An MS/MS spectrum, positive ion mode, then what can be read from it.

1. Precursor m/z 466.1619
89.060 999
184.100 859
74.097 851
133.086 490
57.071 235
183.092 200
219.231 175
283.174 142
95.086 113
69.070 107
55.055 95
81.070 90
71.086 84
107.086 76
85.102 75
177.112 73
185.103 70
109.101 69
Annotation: Fragments with one fitting formula: 109.101 C8H13+, 107.086 C8H11+, 95.086 C7H11+, 89.060 C4H9O2+, 85.102 C6H13+, 81.070 C6H9+, 69.070 C5H9+. Often a marker: 89.060 (polyethylene glycol unit); isomers are possible. Retention time: 599 s.

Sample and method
Source given for the study: environmental samples
MS platform: Q Exactive HF
Preparation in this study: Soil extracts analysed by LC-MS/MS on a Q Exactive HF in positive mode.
Material: forest soil
Method: positive mode LC-MS/MS, Q Exactive HF
Setting: forest
Data set: Tuebingen Forest Soil Meta-Metabolome
